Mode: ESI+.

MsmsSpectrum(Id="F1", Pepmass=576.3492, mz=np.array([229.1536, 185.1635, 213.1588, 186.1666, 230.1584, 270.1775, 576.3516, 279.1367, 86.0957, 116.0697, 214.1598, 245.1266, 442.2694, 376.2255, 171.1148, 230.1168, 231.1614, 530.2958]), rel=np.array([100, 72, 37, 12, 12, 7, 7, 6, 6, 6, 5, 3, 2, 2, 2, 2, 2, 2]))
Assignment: Fragments with one fitting formula: 116.0697 C5H10NO2+, 86.0957 C5H12N+. It comes off at 4.1 min.

MsmsSpectrum(Id="F2", Pepmass=831.3919, mz=np.array([358.1955, 311.1380, 229.1534, 359.1982, 227.1000, 521.2593, 283.1423, 440.2510, 136.0734, 199.1061, 212.1021, 831.3947, 243.1338, 474.2008, 312.1424, 522.2632, 360.2001, 261.1421]), rel=np.array([100, 25, 24, 22, 22, 20, 13, 8, 8, 7, 6, 6, 5, 5, 5, 5, 5, 4]), label=["", "", "", "", "", "", "", "", "C8H10NO+", "C9H15N2O3+", "", "", "", "", "", "", "", ""])
Assignment: Best ion formula, uncertain: C43H55N6O11+. It comes off at 4.2 min.

MsmsSpectrum(Id="F3", Pepmass=831.3920, mz=np.array([358.1945, 227.1003, 311.1374, 521.2559, 359.1964, 283.1406, 136.0745, 522.2625, 831.3878, 474.1984, 243.1315, 199.1067, 261.1380, 312.1400, 229.1522, 261.1219, 340.1851, 390.1649]), rel=np.array([100, 29, 22, 17, 16, 10, 8, 7, 6, 5, 5, 4, 4, 4, 4, 4, 3, 3]), label=["", "", "", "", "", "C17H19N2O2+", "C8H10NO+", "", "C43H55N6O11+ (precursor)", "", "", "C9H15N2O3+", "C18H17N2+", "", "", "", "", ""])
Assignment: Tentatively CC(C)CC(NC(=O)C(CCC(=O)O)NC(=O)C1CCCN1C(=O)C(Cc1ccc(O)cc1)NC(=O)C(Cc1ccccc1)NC(=O)C(N)Cc1ccc(O)cc1)C(=O)O or a related isomer (C43H54N6O11, [M+H]+). Class: Polypeptides. It comes off at 4.2 min.
Ranked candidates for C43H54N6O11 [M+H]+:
CC(C)CC(NC(=O)C(CCC(=O)O)NC(=O)C1CCCN1C(=O)C(Cc1ccc(O)cc1)NC(=O)C(Cc1ccccc1)NC(=O)C(N)Cc1ccc(O)cc1)C(=O)O, p=0.38
not listed, p=0.62

MsmsSpectrum(Id="F4", Pepmass=552.3741, mz=np.array([229.1515, 211.1411, 183.1484, 230.1564, 324.2285, 552.3781, 342.2433, 212.1467, 126.0512, 129.1011, 120.0771, 439.2863, 255.1635, 133.0676, 460.2293, 208.1118, 416.2435, 506.2406]), rel=np.array([100, 60, 36, 16, 13, 9, 8, 6, 6, 5, 5, 4, 4, 4, 4, 3, 3, 3]), label=["", "C11H19N2O2+", "C10H19N2O+", "", "", "", "C16H32N5O3+", "", "", "C6H13N2O+", "", "", "C8H23N4O5+", "", "", "", "", ""])
Assignment: Likely formula C28H49N5O6 ([M+H]+, ion C28H50N5O6+). It comes off at 4.2 min.
Ranked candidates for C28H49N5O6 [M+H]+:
CC(C)CC(N)C(=O)N1CCCC1C(=O)NC(CC(C)C)C(=O)N1CCCC1C(=O)NC(CC(C)C)C(=O)O, p=0.15
CCC(C)C(N)C(=O)N1CCCC1C(=O)NC(C(=O)N1CCCC1C(=O)NC(C(=O)O)C(C)CC)C(C)CC (in silico), p=0.03
not listed, p=0.82

MsmsSpectrum(Id="F5", Pepmass=962.4991, mz=np.array([962.4951, 548.2693, 792.3918, 793.3934, 740.3958, 549.2731, 570.2914, 326.1694, 741.3981, 471.2244, 245.1271, 415.2346, 794.3981, 887.4717, 888.4673, 268.1665, 227.1008, 641.3248]), rel=np.array([100, 94, 76, 39, 32, 25, 23, 22, 14, 13, 12, 11, 10, 8, 8, 7, 7, 7]), label=["C48H68N9O12+ (precursor)", "", "", "", "", "", "", "", "", "", "", "", "", "", "", "C18H22NO+", "", ""])
Assignment: Likely formula C48H67N9O12 ([M+H]+, ion C48H68N9O12+). It comes off at 4.3 min.
Ranked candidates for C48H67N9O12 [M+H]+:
CC(NC(=O)C(N)C(C)C)C(=O)N1CCCC1C(=O)NC(Cc1ccccc1)C(=O)N1CCCC1C(=O)NC(CCC(=O)O)C(=O)NC(C(=O)NC(Cc1ccccc1)C(=O)NCC(=O)O)C(C)C (in silico), p=0.14
not listed, p=0.86

MsmsSpectrum(Id="F6", Pepmass=905.4772, mz=np.array([344.1799, 588.3008, 905.4836, 562.3019, 659.3376, 589.3002, 345.1814, 316.1685, 217.1312, 227.1008, 318.1808, 245.1282, 660.3470, 590.3066, 563.3040, 169.0942, 471.2219, 534.3057]), rel=np.array([100, 74, 46, 34, 31, 28, 19, 19, 13, 13, 13, 10, 10, 9, 9, 8, 7, 7]), label=["", "", "", "", "", "", "", "", "C13H17N2O+", "", "", "", "", "", "", "", "", ""])
Assignment: Tentatively CC(NC(=O)C(NC(=O)C(N)Cc1ccccc1)C(C)C)C(=O)N1CCCC1C(=O)NC(Cc1ccccc1)C(=O)N1CCCC1C(=O)NC(CCC(=O)O)C(=O)NC(C(=O)O)C(C)C or a related isomer (C46H64N8O11, [M+H]+). Class: Carboxylic acids and derivatives. It comes off at 4.3 min.
Ranked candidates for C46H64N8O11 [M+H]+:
CC(NC(=O)C(NC(=O)C(N)Cc1ccccc1)C(C)C)C(=O)N1CCCC1C(=O)NC(Cc1ccccc1)C(=O)N1CCCC1C(=O)NC(CCC(=O)O)C(=O)NC(C(=O)O)C(C)C, p=0.63
not listed, p=0.37

MsmsSpectrum(Id="F7", Pepmass=889.4807, mz=np.array([383.2273, 627.3524, 889.4855, 229.1554, 384.2385, 227.1730, 245.1261, 292.1241, 647.3475, 244.1245, 661.3406, 628.3494, 263.1413, 293.1288, 286.1732, 421.1693, 360.1879, 385.2303]), rel=np.array([100, 37, 34, 24, 23, 15, 11, 10, 10, 9, 9, 9, 9, 9, 8, 8, 8, 8]), label=["", "", "", "", "", "C12H23N2O2+", "C14H17N2O2+", "", "", "", "", "", "", "", "", "", "", ""])
Assignment: Likely formula C46H64N8O10 ([M+H]+, ion C46H65N8O10+). It comes off at 4.3 min.
Ranked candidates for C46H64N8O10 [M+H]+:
CCC(C)C(NC(=O)C1CCCN1C(=O)CNC(=O)C1CCCN1C(=O)C(Cc1ccccc1)NC(=O)C1CCCN1C(=O)C(Cc1ccc(O)cc1)NC(=O)C(N)C(C)C)C(=O)O, p=0.17
not listed, p=0.83

MsmsSpectrum(Id="F8", Pepmass=953.4781, mz=np.array([489.2316, 245.1103, 953.4735, 490.2367, 560.2689, 709.3640, 295.1408, 394.2068, 465.2538, 392.1833, 710.3718, 562.2928, 681.3735, 561.2672, 466.2523, 246.1187, 120.0791, 317.1571]), rel=np.array([100, 74, 40, 30, 22, 18, 17, 15, 13, 9, 7, 7, 7, 7, 6, 6, 5, 5]), label=["", "", "C50H65N8O11+ (precursor)", "", "", "", "", "", "", "", "", "", "", "", "", "", "C8H10N+", ""])
Assignment: Best ion formula, uncertain: C50H65N8O11+. It comes off at 4.3 min.
Ranked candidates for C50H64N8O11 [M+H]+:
CC(NC(=O)C(NC(=O)C(Cc1ccccc1)NC(=O)C(N)Cc1ccccc1)C(C)C)C(=O)N1CCCC1C(=O)NC(Cc1ccccc1)C(=O)N1CCCC1C(=O)NC(CCC(=O)O)C(=O)O (in silico), p=0.12
not listed, p=0.88

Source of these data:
Sample origin: Mus musculus
Acquired on: maXis
Study design: Fecal cultures were incubated with microbially conjugated bile acids (amino acid conjugates of Gly, Ile, Leu, Phe, Tyr) at three concentrations. Blanks, extraction blanks, no-sample wells and unexposed fecal samples serve as controls.
Preparation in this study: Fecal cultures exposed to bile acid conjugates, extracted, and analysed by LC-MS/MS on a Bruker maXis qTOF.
Method: LC-MS maXis
Treatment: Phe-conjugated bile acid
Dose: 25 uM
Material: fecal culture
Data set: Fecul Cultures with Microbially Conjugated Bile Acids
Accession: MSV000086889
